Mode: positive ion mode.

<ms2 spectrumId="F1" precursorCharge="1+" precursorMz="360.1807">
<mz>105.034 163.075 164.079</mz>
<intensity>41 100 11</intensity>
<ann>"C7H5O+" "C10H11O2+" ""</ann>
</ms2>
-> Tentatively Di(propylene glycol) dibenzoate, CC(COCC(C)OC(=O)c1ccccc1)OC(=O)c1ccccc1 (C20H22O5, [M+NH4]+). RT = 337 s.
Candidates for C20H22O5 [M+NH4]+, with the chance of each: Di(propylene glycol) dibenzoate, CC(COCC(C)OC(=O)c1ccccc1)OC(=O)c1ccccc1 63%; 2-(2-benzoyloxypropoxy)propyl benzoate, CC(COC(=O)c1ccccc1)OCC(C)OC(=O)c1ccccc1 14%; 2-(1-benzoyloxypropan-2-yloxy)propyl benzoate, CC(COC(=O)c1ccccc1)OC(C)COC(=O)c1ccccc1 6%; 3-(3-benzoyloxypropoxy)propyl benzoate, O=C(OCCCOCCCOC(=O)c1ccccc1)c1ccccc1 4%; none of these 13%

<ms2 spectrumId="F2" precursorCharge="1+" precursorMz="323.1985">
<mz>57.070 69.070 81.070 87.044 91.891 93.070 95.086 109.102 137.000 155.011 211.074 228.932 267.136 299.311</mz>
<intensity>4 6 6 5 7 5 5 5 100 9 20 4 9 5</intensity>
<ann>"C4H9+" "C5H9+" "C6H9+" "C4H7O2+" "" "C7H9+" "C7H11+" "C8H13+" "C3H6O4P+" "C3H8O5P+" "C7H16O5P+" "" "C11H24O5P+ (C4H8 lost)" ""</ann>
</ms2>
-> Tentatively butyl 3-dibutoxyphosphorylpropanoate, CCCCOC(=O)CCP(=O)(OCCCC)OCCCC (C15H31O5P, [M+H]+). RT = 322 s.
Candidates for C15H31O5P [M+H]+, with the chance of each: butyl 3-dibutoxyphosphorylpropanoate, CCCCOC(=O)CCP(=O)(OCCCC)OCCCC 69%; none of these 31%

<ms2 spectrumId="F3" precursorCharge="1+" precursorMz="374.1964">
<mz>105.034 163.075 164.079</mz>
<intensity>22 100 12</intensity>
<ann>"C7H5O+" "C10H11O2+" ""</ann>
</ms2>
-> Ion C21H28NO5+, likely [M+NH4]+ of C21H24O5; structure open. RT = 337 s.
Candidates for C21H24O5 [M+NH4]+, with the chance of each: CC(COC(C)C(C)OC(=O)c1ccccc1)OC(=O)c1ccccc1 (in silico) 16%; none of these 84%

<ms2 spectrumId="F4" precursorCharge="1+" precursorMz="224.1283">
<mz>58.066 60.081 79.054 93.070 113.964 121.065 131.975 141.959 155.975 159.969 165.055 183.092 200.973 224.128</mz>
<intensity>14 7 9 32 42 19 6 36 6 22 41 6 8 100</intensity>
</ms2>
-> Ion formula C12H18NO3+; adduct and structure open. RT = 345 s

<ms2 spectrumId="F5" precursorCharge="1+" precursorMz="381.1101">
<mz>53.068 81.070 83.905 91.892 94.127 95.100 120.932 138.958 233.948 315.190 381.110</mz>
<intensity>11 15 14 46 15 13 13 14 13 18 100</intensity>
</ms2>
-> Tentative composition C20H22KO5+. This ion alone may not settle the call. RT = 338 s

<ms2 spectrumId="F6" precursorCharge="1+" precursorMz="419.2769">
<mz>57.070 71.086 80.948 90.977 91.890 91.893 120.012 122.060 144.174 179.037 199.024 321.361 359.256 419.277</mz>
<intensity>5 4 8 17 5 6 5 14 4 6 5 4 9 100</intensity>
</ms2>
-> Ion formula C23H40NaO5+; adduct and structure open. This scan alone may not settle the call. RT = 329 s

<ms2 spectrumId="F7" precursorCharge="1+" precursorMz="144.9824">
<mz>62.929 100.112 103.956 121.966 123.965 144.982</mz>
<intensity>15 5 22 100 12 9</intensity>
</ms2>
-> Reads as inorganic or metal-containing ion. RT = 343 s

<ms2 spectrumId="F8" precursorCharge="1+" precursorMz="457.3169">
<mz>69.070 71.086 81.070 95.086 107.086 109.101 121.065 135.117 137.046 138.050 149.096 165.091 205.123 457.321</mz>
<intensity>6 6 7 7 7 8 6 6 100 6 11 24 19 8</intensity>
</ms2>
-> Fragments with one fitting formula: 149.096 C10H13O+, 137.046 C5H5N4O+, 135.117 C10H15+, 121.065 C8H9O+, 109.101 C8H13+, 107.086 C8H11+, 95.086 C7H11+, 81.070 C6H9+, 71.086 C5H11+, 69.070 C5H9+. No confident formula. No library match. RT = 346 s

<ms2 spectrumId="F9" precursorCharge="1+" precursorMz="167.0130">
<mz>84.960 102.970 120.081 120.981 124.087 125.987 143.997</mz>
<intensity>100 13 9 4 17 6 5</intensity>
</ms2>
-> Reads as calcium adduct ion (CaC5H7N2O2+). RT = 347 s

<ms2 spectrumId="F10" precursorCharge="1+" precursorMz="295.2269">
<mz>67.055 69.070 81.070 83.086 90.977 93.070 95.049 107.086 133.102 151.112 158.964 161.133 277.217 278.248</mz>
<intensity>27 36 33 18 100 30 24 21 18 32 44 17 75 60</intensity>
<ann>"C5H7+" "C5H9+" "C6H9+" "C6H11+" "" "C7H9+" "C6H7O+" "C8H11+" "C10H13+" "C10H15O+" "" "C12H17+" "C18H29O2+ (H2O lost)" ""</ann>
</ms2>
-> Ion C18H31O3+, likely [M+H]+ of C18H30O3; structure open. RT = 342 s

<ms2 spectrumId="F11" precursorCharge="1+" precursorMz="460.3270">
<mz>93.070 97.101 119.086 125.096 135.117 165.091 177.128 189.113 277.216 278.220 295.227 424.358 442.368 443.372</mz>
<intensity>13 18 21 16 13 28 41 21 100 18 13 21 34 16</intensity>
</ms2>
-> Fragments with one fitting formula: 135.117 C10H15+, 125.096 C8H13O+, 119.086 C9H11+, 97.101 C7H13+, 93.070 C7H9+. No confident formula. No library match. RT = 323 s

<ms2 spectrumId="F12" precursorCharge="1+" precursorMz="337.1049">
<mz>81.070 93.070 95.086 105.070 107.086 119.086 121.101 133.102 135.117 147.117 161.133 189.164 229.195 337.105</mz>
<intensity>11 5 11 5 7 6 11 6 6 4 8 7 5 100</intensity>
<ann>"C6H9+" "C7H9+" "C7H11+" "C8H9+" "C8H11+" "C9H11+" "C9H13+" "C10H13+" "C10H15+" "C11H15+" "" "" "" "C18H18NaO5+ precursor"</ann>
</ms2>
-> Ion C18H18NaO5+, likely [M+Na]+ of C18H18O5; structure open. RT = 326 s

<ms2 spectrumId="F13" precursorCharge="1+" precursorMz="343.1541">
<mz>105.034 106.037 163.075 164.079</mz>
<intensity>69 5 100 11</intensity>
<ann>"C7H5O+" "" "C10H11O2+" ""</ann>
</ms2>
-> Tentatively Di(propylene glycol) dibenzoate, CC(COCC(C)OC(=O)c1ccccc1)OC(=O)c1ccccc1 (C20H22O5, [M+H]+). RT = 329 s.
Candidates for C20H22O5 [M+H]+, with the chance of each: Di(propylene glycol) dibenzoate, CC(COCC(C)OC(=O)c1ccccc1)OC(=O)c1ccccc1 61%; 2-(2-benzoyloxypropoxy)propyl benzoate, CC(COC(=O)c1ccccc1)OCC(C)OC(=O)c1ccccc1 11%; 3-(3-benzoyloxypropoxy)propyl benzoate, O=C(OCCCOCCCOC(=O)c1ccccc1)c1ccccc1 10%; 2-(1-benzoyloxypropan-2-yloxy)propyl benzoate, CC(COC(=O)c1ccccc1)OC(C)COC(=O)c1ccccc1 9%; none of these 9%

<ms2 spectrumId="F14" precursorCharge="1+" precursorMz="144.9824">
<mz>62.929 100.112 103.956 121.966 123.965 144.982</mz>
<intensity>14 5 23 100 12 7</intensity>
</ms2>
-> Reads as inorganic or metal-containing ion. RT = 321 s

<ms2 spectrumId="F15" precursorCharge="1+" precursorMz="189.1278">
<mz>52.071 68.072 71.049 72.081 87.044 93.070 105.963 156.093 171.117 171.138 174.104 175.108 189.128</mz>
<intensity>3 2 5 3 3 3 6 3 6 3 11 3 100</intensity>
<ann>"" "" "C4H7O+" "" "" "C7H9+ (C6H8O lost)" "" "C12H12+•" "C13H15+ (H2O lost)" "" "C12H14O+•" "" "C13H17O+ precursor"</ann>
</ms2>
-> Ion C13H17O+, likely [M+H]+ of C13H16O; structure open. RT = 320 s.
Candidates for C13H16O [M+H]+, with the chance of each: 12-methyl-5-oxatricyclo[7.3.1.02,6]trideca-1,6,8-triene, CC1CCC2=CC=C3OCCC3=C1C2 26%; 2,6,6-trimethyl-2H-cyclohepta[b]pyran, CC1C=CC2=CC(C)(C)C=CC=C2O1 8%; 5,6,7,8-tetramethyl-7H-chromene, CC1=C(C)C(C)C(C)=C2OC=CC=C12 7%; none of these 59%

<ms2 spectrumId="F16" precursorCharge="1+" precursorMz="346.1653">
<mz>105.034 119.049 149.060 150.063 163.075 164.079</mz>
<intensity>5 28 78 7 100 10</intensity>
<ann>"C7H5O+" "C8H7O+" "C9H9O2+" "" "C10H11O2+" ""</ann>
</ms2>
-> Tentatively 2-(2-benzoyloxyethoxy)ethyl 4-methylbenzoate, Cc1ccc(C(=O)OCCOCCOC(=O)c2ccccc2)cc1 or a related isomer (C19H20O5, [M+NH4]+). RT = 320 s.
Candidates for C19H20O5 [M+NH4]+, with the chance of each: 2-(2-benzoyloxyethoxy)ethyl 4-methylbenzoate, Cc1ccc(C(=O)OCCOCCOC(=O)c2ccccc2)cc1 39%; Cc1cccc(C(=O)OCCOCCOC(=O)c2ccccc2)c1 (in silico) 4%; none of these 57%

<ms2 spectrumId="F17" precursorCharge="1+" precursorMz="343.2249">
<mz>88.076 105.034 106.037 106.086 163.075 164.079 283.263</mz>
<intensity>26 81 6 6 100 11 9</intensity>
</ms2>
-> Fragments with one fitting formula: 106.086 C4H12NO2+, 88.076 C4H10NO+. No confident formula. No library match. RT = 328 s

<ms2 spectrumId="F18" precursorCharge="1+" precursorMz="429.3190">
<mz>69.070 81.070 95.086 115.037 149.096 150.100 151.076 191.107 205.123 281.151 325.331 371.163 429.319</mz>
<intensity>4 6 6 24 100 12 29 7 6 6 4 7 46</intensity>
<ann>"C5H9+" "C6H9+" "C7H11+" "C3H8NaO3+" "C10H13O+" "" "C9H11O2+" "" "" "" "" "" "C22H46NaO6+ precursor"</ann>
</ms2>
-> Ion C22H46NaO6+, likely [M+Na]+ of C22H46O6; structure open. This scan alone may not settle the call. RT = 347 s

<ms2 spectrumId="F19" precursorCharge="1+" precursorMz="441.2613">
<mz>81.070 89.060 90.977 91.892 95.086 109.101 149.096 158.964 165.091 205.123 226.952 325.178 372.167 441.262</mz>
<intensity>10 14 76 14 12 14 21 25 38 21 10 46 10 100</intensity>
<ann>"C6H9+" "" "" "" "C7H11+" "C8H13+" "C10H13O+" "" "C10H13O2+" "C13H17O2+" "" "C19H26NaO3+" "" "C25H38NaO5+ precursor"</ann>
</ms2>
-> Tentative composition C25H38NaO5+. RT = 344 s.
Candidates for C25H38O5 [M+Na]+, with the chance of each: Simvastatin, CCC(C)(C)C(=O)OC1CC(C)C=C2C=CC(C)C(CCC3CC(O)CC(=O)O3)C21 34%; CC(=CCCC(=CCC1OC(=O)C=C1CO)CO)CCC1=C(C)C(O)CCC1(C)C 4%; none of these 62%

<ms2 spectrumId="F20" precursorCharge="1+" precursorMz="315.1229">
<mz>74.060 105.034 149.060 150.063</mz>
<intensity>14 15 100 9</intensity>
<ann>"" "C7H5O+ benzoyl" "C9H9O2+ (piece *CCOC(=O)c1ccccc1)" ""</ann>
</ms2>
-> [M+H]+ of C18H18O5, probably Diethylene glycol dibenzoate, O=C(OCCOCCOC(=O)c1ccccc1)c1ccccc1. RT = 336 s.
Candidates for C18H18O5 [M+H]+, with the chance of each: Diethylene glycol dibenzoate, O=C(OCCOCCOC(=O)c1ccccc1)c1ccccc1 84%; none of these 16%

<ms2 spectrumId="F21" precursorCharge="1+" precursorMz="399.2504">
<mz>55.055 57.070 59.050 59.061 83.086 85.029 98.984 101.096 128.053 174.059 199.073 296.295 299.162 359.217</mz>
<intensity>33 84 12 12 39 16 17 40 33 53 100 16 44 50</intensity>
<ann>"C4H7+" "C4H9+ (piece *CCCC)" "C3H7O+" "" "C6H11+" "C4H5O2+" "H4O4P+" "C6H13O+ (piece *CCOCCCC)" "" "" "C6H16O5P+" "" "C12H28O6P+ (piece *OP(=O)(OCCOCCCC)OCCOCCCC)" ""</ann>
</ms2>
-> [M+H]+ of C18H39O7P, probably Tri(butoxyethyl)phosphate, CCCCOCCOP(=O)(OCCOCCCC)OCCOCCCC. Likely class: Organic phosphoric acids and derivatives. RT = 337 s.
Candidates for C18H39O7P [M+H]+, with the chance of each: Tri(butoxyethyl)phosphate, CCCCOCCOP(=O)(OCCOCCCC)OCCOCCCC 79%; tris[2-(2-methylpropoxy)ethyl] phosphate, CC(C)COCCOP(=O)(OCCOCC(C)C)OCCOCC(C)C 4%; none of these 17%

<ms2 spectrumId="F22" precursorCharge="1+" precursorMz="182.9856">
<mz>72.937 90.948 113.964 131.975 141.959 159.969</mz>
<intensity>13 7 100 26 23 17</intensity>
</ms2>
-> Reads as inorganic or metal-containing ion. RT = 333 s

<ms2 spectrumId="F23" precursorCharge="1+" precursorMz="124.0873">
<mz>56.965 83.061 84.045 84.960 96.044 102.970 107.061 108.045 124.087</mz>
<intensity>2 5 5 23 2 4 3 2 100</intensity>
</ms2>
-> Tentative composition C6H10N3+. May be an in-source fragment. RT = 323 s

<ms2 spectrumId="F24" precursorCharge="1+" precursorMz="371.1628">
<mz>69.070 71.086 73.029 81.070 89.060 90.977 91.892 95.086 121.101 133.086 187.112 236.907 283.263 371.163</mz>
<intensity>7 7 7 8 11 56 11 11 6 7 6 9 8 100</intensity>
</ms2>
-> Reads as metal adduct ion. This scan alone may not settle the call. RT = 345 s

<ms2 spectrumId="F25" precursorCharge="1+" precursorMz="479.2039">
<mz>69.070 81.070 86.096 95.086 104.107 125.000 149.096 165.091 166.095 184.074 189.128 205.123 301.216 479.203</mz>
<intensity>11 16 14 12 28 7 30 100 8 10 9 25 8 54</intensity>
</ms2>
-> Fragments with one fitting formula: 149.096 C10H13O+, 104.107 C5H14NO+, 95.086 C7H11+, 86.096 C5H12N+, 81.070 C6H9+, 69.070 C5H9+. Possible markers: 104.107 (choline). Ranked ion formulas (unconfirmed): C23H31N2O9+ (93% of fragment height); C24H35N2O4S2+ (93% of fragment height). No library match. RT = 330 s

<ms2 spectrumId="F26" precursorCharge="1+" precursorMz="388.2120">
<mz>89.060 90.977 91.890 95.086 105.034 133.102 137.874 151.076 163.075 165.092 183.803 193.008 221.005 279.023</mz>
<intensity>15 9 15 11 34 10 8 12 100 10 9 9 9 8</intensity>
<ann>"" "" "" "C7H11+" "C7H5O+" "C10H13+" "" "C9H11O2+" "C10H11O2+" "C10H13O2+" "" "" "" ""</ann>
</ms2>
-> Tentative composition C22H30NO5+. RT = 330 s

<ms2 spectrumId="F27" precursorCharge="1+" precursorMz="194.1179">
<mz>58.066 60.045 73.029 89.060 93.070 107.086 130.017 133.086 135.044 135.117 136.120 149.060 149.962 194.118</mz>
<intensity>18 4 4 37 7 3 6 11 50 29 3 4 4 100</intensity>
<ann>"C3H8N+" "C2H6NO+" "C3H5O2+" "" "C7H9+" "C8H11+ (C3H5NO2 lost)" "" "" "C8H7O2+ (C3H9N lost)" "C10H15+ (CHNO2 lost)" "" "C9H9O2+ (C2H7N lost)" "" "C11H16NO2+ precursor"</ann>
</ms2>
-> Tentative composition C11H16NO2+. RT = 340 s.
Candidates, with the chance of each: (3-carboxyphenyl)methyl-trimethylazanium, C[N+](C)(C)Cc1cccc(C(=O)O)c1 as [M]+ 30%; (4-carboxyphenyl)methyl-trimethylazanium, C[N+](C)(C)Cc1ccc(C(=O)O)cc1 as [M]+ 17%; 1,3-Benzodioxolylbutanamine, CCC(N)Cc1ccc2c(c1)OCO2 as [M+H]+ 7%; none of these 46%

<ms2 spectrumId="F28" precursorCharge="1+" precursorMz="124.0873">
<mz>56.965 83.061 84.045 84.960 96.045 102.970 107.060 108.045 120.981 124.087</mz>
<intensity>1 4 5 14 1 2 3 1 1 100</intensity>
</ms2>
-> Tentative composition C6H10N3+. This spectrum alone may not be enough to confirm it. RT = 344 s

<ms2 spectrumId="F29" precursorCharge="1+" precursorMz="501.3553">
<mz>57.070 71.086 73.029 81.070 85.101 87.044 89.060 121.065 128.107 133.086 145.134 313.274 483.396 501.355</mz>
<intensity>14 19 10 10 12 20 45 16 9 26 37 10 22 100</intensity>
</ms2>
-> Fragments with one fitting formula: 145.134 C7H17N2O+, 133.086 C6H13O3+, 128.107 C7H14NO+, 121.065 C8H9O+, 89.060 C4H9O2+, 87.044 C4H7O2+, 85.101 C6H13+, 81.070 C6H9+, 73.029 C3H5O2+, 71.086 C5H11+, 57.070 C4H9+. Possible markers: 133.086 (polyethylene glycol unit), 89.060 (polyethylene glycol unit). No confident formula. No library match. RT = 334 s

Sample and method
Organism or sample type: Homo sapiens
Instrument: Q Exactive
Study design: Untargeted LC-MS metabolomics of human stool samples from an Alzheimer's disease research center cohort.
Material: stool
Title: U19 Stanford ADRC Samples
